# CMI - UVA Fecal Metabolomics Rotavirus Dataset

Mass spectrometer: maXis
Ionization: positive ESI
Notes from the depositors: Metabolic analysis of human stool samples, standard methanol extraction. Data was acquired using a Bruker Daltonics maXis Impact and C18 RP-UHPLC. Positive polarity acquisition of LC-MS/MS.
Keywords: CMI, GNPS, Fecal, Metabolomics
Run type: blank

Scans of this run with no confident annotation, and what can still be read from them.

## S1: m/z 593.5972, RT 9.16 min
strong (>30%): 310.3121 [C20H40NO+] 593.6036 [C38H77N2O2+ (precursor)]
medium (5-30%): 299.0628 309.3278 [C20H41N2+] 311.3114 327.3374 [C20H43N2O+] 328.3419
weak (<5%): 193.8593 227.0241 239.0836 250.9810 270.9729 282.2822 283.0324 312.3161 315.1454 355.0741 369.1761
Interpretation: [M+H]+ of C38H76N2O2; probably CCCCCCCCCCCCCCCCCC(=O)NCCNC(=O)CCCCCCCCCCCCCCCCC or a near isomer. Likely class: Fatty Acyls.
Candidates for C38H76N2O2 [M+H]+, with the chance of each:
CCCCCCCCCCCCCCCCCC(=O)NCCNC(=O)CCCCCCCCCCCCCCCCC (0.73)
not listed (0.27)

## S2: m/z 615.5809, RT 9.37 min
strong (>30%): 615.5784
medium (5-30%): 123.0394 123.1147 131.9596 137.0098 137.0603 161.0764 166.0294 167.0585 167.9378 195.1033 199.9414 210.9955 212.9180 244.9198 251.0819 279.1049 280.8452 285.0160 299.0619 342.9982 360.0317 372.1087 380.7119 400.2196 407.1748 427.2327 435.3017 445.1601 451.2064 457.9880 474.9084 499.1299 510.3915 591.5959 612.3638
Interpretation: Ion formula probably C38H76N2NaO2+. Another ion of the same compound would help confirm this.

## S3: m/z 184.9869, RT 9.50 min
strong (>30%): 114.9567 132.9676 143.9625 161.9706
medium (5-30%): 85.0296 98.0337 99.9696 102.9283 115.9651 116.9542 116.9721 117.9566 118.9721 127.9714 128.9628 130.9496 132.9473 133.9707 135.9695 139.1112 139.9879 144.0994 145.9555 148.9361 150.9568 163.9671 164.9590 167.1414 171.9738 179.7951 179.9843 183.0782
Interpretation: Reads as inorganic or metal-containing ion.

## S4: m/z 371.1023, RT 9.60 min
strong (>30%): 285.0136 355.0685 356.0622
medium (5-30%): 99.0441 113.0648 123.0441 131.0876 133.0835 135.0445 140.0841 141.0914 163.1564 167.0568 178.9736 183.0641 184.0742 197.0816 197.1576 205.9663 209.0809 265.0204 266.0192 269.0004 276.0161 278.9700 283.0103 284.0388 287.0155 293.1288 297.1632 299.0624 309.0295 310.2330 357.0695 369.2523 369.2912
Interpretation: Fragments with one fitting formula: 163.1564 C6H19N4O+.

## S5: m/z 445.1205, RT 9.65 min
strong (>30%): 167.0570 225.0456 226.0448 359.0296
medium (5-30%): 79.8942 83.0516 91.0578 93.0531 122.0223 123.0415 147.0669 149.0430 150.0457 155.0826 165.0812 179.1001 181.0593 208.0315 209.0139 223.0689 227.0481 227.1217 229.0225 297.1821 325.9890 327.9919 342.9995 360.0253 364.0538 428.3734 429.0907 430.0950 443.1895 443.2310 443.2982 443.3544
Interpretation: Ion formula probably C20H26KN2O5S+.

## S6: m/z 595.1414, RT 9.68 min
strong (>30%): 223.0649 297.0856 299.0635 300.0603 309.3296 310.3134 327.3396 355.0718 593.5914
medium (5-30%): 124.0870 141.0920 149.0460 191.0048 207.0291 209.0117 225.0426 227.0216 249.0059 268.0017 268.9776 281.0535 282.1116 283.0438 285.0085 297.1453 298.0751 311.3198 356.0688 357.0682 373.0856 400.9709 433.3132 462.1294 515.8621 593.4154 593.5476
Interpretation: Fragments with one fitting formula: 141.0920 C8H13O2+, 124.0870 C6H10N3+.

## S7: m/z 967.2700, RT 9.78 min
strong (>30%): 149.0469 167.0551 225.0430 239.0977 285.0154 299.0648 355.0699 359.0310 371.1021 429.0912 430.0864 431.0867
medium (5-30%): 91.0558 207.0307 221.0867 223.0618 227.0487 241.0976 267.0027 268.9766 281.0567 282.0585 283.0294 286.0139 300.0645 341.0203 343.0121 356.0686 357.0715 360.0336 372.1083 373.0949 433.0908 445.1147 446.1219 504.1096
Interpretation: Reads as siloxane background ion.

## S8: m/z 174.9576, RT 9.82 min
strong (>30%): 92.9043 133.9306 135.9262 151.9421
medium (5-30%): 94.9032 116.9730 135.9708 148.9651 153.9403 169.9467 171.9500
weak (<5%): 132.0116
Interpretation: Reads as inorganic or metal-containing ion.

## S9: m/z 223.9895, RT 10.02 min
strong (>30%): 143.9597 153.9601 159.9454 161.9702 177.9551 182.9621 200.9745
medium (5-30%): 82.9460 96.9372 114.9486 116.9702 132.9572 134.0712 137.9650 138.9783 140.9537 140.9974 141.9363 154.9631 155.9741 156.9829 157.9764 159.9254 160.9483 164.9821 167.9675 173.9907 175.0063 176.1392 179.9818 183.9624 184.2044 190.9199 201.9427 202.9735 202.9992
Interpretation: Reads as inorganic or metal-containing ion.
